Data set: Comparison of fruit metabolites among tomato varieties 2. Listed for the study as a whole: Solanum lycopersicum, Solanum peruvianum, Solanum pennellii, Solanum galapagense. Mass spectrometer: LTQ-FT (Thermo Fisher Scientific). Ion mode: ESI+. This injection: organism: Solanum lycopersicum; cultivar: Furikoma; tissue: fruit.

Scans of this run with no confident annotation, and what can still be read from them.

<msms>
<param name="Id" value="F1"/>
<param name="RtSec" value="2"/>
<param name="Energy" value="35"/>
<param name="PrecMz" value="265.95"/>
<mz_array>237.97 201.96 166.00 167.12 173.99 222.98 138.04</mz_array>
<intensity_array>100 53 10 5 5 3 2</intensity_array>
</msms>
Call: Reads as inorganic or metal-containing ion. A better scan would help confirm this. (p = 0.77)

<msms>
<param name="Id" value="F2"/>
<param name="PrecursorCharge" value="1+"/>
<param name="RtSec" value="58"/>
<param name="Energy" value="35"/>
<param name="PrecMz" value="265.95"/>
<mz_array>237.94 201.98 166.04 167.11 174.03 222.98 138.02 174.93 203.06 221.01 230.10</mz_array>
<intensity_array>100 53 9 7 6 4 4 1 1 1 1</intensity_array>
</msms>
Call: Reads as inorganic or metal-containing ion. A better scan would help confirm this. (p = 0.78)

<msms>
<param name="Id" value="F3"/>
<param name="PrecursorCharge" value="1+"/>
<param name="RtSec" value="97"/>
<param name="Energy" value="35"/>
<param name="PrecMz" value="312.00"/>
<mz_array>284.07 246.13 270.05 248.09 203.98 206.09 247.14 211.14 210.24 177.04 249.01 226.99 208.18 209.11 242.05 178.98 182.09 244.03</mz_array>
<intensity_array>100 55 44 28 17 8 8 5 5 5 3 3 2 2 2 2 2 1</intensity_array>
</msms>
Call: Reads as inorganic or metal-containing ion. A better scan would help confirm this. (p = 0.78)

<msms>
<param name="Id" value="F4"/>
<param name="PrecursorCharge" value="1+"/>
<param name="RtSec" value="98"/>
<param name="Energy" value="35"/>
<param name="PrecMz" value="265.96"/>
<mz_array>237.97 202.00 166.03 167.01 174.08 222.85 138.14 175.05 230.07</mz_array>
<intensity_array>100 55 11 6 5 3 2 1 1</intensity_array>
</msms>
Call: Reads as inorganic or metal-containing ion. A better scan would help confirm this. (p = 0.78)

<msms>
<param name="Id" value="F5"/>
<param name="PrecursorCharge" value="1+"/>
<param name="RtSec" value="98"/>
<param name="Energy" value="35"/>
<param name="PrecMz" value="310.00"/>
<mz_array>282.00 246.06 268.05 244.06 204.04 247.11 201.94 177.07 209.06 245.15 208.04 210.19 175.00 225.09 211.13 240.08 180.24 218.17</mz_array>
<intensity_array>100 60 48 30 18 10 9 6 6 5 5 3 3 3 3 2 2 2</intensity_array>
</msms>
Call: Reads as inorganic or metal-containing ion. A better scan would help confirm this. (p = 0.78)

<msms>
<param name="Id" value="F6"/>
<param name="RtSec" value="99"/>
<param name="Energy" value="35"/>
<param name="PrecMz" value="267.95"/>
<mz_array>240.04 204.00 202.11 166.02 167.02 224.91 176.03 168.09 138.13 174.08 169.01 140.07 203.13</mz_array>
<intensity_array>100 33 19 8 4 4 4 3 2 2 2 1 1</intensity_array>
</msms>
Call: Reads as inorganic or metal-containing ion. A better scan would help confirm this. (p = 0.77)

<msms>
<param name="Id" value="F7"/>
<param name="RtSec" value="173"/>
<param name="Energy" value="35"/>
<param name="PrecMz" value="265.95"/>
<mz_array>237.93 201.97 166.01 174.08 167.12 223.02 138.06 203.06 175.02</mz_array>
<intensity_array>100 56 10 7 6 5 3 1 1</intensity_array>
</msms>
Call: Reads as inorganic or metal-containing ion. A better scan would help confirm this. (p = 0.78)

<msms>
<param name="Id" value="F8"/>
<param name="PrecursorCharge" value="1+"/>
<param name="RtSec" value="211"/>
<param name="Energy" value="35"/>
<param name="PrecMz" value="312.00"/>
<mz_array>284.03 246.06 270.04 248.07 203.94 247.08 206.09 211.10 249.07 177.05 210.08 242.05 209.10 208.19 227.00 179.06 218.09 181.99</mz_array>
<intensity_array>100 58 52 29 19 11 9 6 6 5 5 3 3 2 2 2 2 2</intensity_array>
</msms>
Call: Reads as inorganic or metal-containing ion. A better scan would help confirm this. (p = 0.78)
